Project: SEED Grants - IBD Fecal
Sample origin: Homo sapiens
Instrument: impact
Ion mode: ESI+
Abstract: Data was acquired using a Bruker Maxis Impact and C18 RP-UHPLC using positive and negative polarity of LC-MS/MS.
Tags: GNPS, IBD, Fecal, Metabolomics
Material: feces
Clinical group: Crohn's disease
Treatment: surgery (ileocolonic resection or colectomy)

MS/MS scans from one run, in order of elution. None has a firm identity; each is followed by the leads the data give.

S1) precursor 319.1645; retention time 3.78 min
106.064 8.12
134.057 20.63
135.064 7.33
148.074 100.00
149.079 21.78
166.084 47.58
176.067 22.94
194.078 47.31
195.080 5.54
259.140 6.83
Ion formula C17H23N2O4+; adduct and structure open. A better scan would help confirm this. Much of the strong signal is not assigned to this ion.

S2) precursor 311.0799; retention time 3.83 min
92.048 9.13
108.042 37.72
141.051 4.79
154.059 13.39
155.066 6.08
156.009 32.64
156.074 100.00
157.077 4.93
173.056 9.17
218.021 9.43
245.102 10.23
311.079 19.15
Likely Sulfadimethoxine, COc1cc(NS(=O)(=O)c2ccc(N)cc2)nc(OC)n1 (C12H14N4O4S, [M+H]+). Much of the strong signal is not assigned to this ion.

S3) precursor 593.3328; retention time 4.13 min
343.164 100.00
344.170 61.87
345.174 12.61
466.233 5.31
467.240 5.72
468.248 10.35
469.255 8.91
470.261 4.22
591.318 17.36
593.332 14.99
C33H45N4O6+; most likely C33H44N4O6 as [M+H]+. No structure assigned. (p = 0.88).
Candidates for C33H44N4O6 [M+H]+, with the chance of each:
  0.12 CCC1=C(C)C(=O)NC1CC1=NC(=Cc2[nH]c(CC3NC(=O)C(CC)C3C)c(C)c2CCC(=O)O)C(CCC(=O)O)=C1C (in silico)
  0.04 CCC=C(C)C(Cc1[nH]c(C=C2N=C(CC3NC(=O)C(C)=C3CC)C(C)=C2CCC(=O)O)c(CCC(=O)O)c1C)NC=O
  0.84 none of these
Fragment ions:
  m/z 593.332 C33H45N4O6+ precursor
  m/z 470.261 C26H36N3O5+ loss of C7H9NO
  m/z 469.255 C28H37O6+ loss of C5H8N4
  m/z 468.248 C26H34N3O5+ loss of C7H11NO
  m/z 467.240 C28H35O6+ loss of C5H10N4
  m/z 343.164 C19H23N2O4+

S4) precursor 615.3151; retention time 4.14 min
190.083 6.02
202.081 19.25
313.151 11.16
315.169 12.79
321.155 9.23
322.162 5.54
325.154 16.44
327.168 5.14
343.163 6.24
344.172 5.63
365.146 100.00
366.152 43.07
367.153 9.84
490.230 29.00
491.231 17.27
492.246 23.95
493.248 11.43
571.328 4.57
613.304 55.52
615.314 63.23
Tentatively Urobilinogen, CCC1=C(C)C(Cc2[nH]c(Cc3[nH]c(CC4NC(=O)C(C)=C4CC)c(C)c3CCC(=O)O)c(CCC(=O)O)c2C)NC1=O (C33H44N4O6, [M+Na]+). (p = 0.61).
Candidates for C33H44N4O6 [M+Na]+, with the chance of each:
  0.61 Urobilinogen, CCC1=C(C)C(Cc2[nH]c(Cc3[nH]c(CC4NC(=O)C(C)=C4CC)c(C)c3CCC(=O)O)c(CCC(=O)O)c2C)NC1=O
  0.05 CCC1=C(C)C(Cc2[nH]c(Cc3[nH]c(CC4NC(=O)C(CC)=C4C)c(C)c3CCC(=O)O)c(CCC(=O)O)c2C)NC1=O
  0.34 none of these
Fragment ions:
  m/z 615.314 C33H44N4NaO6+ precursor
  m/z 571.328 C32H44N4NaO4+ loss of CO2
  m/z 344.172 C20H23N3NaO+
  m/z 202.081 C7H12N3O4+

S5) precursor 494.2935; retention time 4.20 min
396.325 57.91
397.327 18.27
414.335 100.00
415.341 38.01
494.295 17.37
C27H44NO5S+; most likely C27H43NO5S as [M+H]+. No structure assigned. (p = 0.81).
Fragment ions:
  m/z 494.295 C27H44NO5S+ precursor
  m/z 414.335 C27H44NO2+ loss of SO3
  m/z 396.325 C27H42NO+ loss of H2O4S

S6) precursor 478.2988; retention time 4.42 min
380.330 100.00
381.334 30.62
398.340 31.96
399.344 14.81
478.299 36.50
Tentative composition C27H44NO4S+. Class: Steroids and steroid derivatives. (p = 0.63).
Fragment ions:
  m/z 478.299 C27H44NO4S+ precursor
  m/z 398.340 C27H44NO+ loss of SO3
  m/z 380.330 C27H42N+ loss of H2O4S

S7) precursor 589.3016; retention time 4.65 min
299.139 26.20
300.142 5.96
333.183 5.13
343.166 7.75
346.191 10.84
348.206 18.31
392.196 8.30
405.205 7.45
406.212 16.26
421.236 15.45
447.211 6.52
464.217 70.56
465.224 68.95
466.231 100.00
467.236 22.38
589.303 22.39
C33H41N4O6+; most likely C33H40N4O6 as [M+H]+. No structure assigned. Class: Tetrapyrroles and derivatives. (p = 0.87).
Candidates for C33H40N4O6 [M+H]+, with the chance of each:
  0.13 CC=C1C(=CC2=NC(=Cc3[nH]c(CC4NC(=O)C(CC)=C4C)c(C)c3CCC(=O)O)C(CCC(=O)O)=C2C)NC(=O)C1C (in silico)
  0.87 none of these
Fragment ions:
  m/z 589.303 C33H41N4O6+ precursor
  m/z 466.231 C26H32N3O5+ loss of C7H9NO
  m/z 465.224 C28H33O6+ loss of C5H8N4
  m/z 405.205 C26H29O4+ loss of C7H12N4O2
  m/z 392.196 C23H26N3O3+ loss of C10H15NO3
  m/z 348.206 C22H26N3O+
  m/z 346.191 C22H24N3O+
  m/z 299.139 C17H19N2O3+

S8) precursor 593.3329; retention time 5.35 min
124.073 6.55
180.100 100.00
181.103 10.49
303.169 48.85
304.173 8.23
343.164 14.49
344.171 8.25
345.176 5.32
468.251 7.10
Tentatively Urobilinogen, CCC1=C(C)C(Cc2[nH]c(Cc3[nH]c(CC4NC(=O)C(C)=C4CC)c(C)c3CCC(=O)O)c(CCC(=O)O)c2C)NC1=O (C33H44N4O6, [M+H]+). Class: Tetrapyrroles and derivatives. (p = 0.65).
Candidates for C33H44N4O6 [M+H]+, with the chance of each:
  0.65 Urobilinogen, CCC1=C(C)C(Cc2[nH]c(Cc3[nH]c(CC4NC(=O)C(C)=C4CC)c(C)c3CCC(=O)O)c(CCC(=O)O)c2C)NC1=O
  0.06 CCC1=C(C)C(Cc2[nH]c(Cc3[nH]c(CC4NC(=O)C(CC)=C4C)c(C)c3CCC(=O)O)c(CCC(=O)O)c2C)NC1=O
  0.29 none of these
Fragment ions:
  m/z 345.176 C14H25N4O6+
  m/z 343.164 C19H23N2O4+
  m/z 303.169 C17H23N2O3+

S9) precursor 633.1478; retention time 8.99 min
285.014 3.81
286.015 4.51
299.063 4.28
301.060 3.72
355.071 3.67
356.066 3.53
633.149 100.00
Reads as siloxane background ion. A better scan would help confirm this. (p = 0.93)

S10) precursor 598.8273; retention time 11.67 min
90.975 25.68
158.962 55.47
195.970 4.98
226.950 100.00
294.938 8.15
Reads as inorganic or metal-containing ion. (p = 0.80)

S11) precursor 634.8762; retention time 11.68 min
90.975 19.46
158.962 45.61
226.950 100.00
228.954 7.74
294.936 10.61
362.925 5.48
Reads as inorganic or metal-containing ion. (p = 0.80)

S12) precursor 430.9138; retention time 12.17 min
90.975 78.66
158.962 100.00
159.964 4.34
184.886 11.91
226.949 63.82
Reads as inorganic or metal-containing ion. (p = 0.80)

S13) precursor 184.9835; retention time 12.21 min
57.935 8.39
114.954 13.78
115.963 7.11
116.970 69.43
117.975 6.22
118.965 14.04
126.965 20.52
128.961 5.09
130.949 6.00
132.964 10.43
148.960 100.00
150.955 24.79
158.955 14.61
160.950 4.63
Reads as inorganic or metal-containing ion. (p = 0.80)

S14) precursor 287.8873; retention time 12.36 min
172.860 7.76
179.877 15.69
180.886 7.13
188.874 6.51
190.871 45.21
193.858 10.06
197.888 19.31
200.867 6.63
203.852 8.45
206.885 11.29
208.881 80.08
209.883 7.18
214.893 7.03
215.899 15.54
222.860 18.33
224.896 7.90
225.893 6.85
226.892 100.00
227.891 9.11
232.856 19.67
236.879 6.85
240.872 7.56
Reads as inorganic or metal-containing ion. (p = 0.80)

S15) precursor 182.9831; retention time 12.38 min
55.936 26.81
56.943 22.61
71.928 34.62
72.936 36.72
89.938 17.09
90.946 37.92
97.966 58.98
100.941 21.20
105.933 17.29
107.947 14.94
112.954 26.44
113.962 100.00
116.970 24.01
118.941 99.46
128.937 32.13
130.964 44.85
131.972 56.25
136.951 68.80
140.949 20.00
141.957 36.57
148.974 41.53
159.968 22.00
Reads as inorganic or metal-containing ion. (p = 0.80)
